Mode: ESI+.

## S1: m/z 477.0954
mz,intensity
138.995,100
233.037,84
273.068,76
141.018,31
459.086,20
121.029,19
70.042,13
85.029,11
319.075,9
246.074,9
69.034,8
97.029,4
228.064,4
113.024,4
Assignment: Ion formula probably C23H22ClO9+. (p = 0.76). RT 4.8 min.
Candidates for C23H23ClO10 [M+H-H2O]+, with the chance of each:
  Fenofibryl glucuronide, CC(C)(Oc1ccc(C(=O)c2ccc(Cl)cc2)cc1)C(=O)OC1OC(C(=O)O)C(O)C(O)C1O, p=0.30
  other, p=0.70
Fragment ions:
  69.034: C4H5O+
  85.029: C4H5O2+
  97.029: C5H5O2+
  113.024: C5H5O3+
  121.029: C7H5O2+
  138.995: C7H4ClO+
  141.018: C6H5O4+
  233.037: C13H10ClO2+
  273.068: C16H14ClO2+
  319.075: C17H16ClO4+
  459.086: C23H20ClO8+

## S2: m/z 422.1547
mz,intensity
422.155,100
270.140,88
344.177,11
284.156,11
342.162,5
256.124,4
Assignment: Tentatively CC(C)c1nc(N(C)S(C)(=O)=O)nc(-c2ccc(F)cc2)c1C=CC1OCCO1 or a related isomer (C20H24FN3O4S, [M+H]+). (p = 0.52). RT 5.8 min.
Fragment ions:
  256.124: C15H15FN3+
  270.140: C16H17FN3+
  284.156: C17H19FN3+
  342.162: C19H21FN3O2+
  344.177: C19H23FN3O2+
  422.155: precursor

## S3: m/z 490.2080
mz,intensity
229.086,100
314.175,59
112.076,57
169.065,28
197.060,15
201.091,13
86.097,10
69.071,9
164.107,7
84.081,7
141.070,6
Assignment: Ion C25H32NO9+, likely [M+H]+ of C25H31NO9; structure open. Likely class: Organooxygen compounds. (p = 0.89). RT 4.1 min.
Candidates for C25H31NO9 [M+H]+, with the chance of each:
  COc1cc(C=CC=CC=CC(=O)N2CCCCC2)ccc1OC1OC(C(=O)O)C(O)C(O)C1O (in silico), p=0.15
  other, p=0.85
Fragment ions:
  69.071: C5H9+
  84.081: C5H10N+
  86.097: C5H12N+
  112.076: C6H10NO+
  141.070: C11H9+
  164.107: C10H14NO+
  169.065: C12H9O+
  197.060: C13H9O2+
  201.091: C13H13O2+
  229.086: C14H13O3+
  314.175: C19H24NO3+

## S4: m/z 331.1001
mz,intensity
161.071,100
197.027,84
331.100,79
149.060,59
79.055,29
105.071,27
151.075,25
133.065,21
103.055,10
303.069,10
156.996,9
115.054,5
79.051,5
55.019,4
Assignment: Likely 4,4'-Sulfonylbis[2-(prop-2-en-1-yl)phenol], C=CCc1cc(S(=O)(=O)c2ccc(O)c(CC=C)c2)ccc1O (C18H18O4S, [M+H]+). Likely class: Benzene and substituted derivatives. (p = 0.72). RT 5.1 min.
Candidates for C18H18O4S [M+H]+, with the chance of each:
  4,4'-Sulfonylbis[2-(prop-2-en-1-yl)phenol], C=CCc1cc(S(=O)(=O)c2ccc(O)c(CC=C)c2)ccc1O, p=0.72
  1-prop-2-enoxy-4-(4-prop-2-enoxyphenyl)sulfonylbenzene, C=CCOc1ccc(S(=O)(=O)c2ccc(OCC=C)cc2)cc1, p=0.07
  other, p=0.21
Fragment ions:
  55.019: C3H3O+
  79.055: C6H7+
  103.055: C8H7+
  105.071: C8H9+
  115.054: C9H7+
  133.065: C9H9O+
  149.060: C9H9O2+
  151.075: C9H11O2+
  156.996: C6H5O3S+
  197.027: C9H9O3S+
  303.069: C16H15O4S+
  331.100: precursor

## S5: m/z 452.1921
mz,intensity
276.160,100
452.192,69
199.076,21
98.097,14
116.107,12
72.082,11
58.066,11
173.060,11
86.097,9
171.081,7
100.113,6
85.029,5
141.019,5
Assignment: Tentatively CC(C)NCC(O)COc1ccc(OC2OC(C(=O)O)C(O)C(O)C2O)c2ccccc12 or a related isomer (C22H29NO9, [M+H]+). Likely class: Organooxygen compounds. (p = 0.51). RT 2.8 min.
Candidates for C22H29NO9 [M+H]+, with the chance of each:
  CC(C)NCC(O)COc1ccc(OC2OC(C(=O)O)C(O)C(O)C2O)c2ccccc12, p=0.51
  CC(C)NCC(COc1ccc(O)c2ccccc12)OC1OC(C(=O)O)C(O)C(O)C1O, p=0.08
  other, p=0.41
Fragment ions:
  58.066: C3H8N+
  72.082: C4H10N+
  85.029: C4H5O2+
  86.097: C5H12N+
  98.097: C6H12N+
  100.113: C6H14N+
  116.107: C6H14NO+
  141.019: C6H5O4+
  171.081: C12H11O+
  173.060: C11H9O2+
  199.076: C13H11O2+
  276.160: C16H22NO3+
  452.192: precursor

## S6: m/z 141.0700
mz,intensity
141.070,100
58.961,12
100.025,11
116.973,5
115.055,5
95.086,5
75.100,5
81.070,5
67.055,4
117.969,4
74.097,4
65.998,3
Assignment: The ion is C11H9+. Possibly formed in the source. RT 4.0 min.

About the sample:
Source: Homo sapiens
Instrument: Q Exactive
Extract: methanol-water (4:1)
Clinical group: healthy
Method: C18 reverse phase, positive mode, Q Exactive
Material: blood plasma
Data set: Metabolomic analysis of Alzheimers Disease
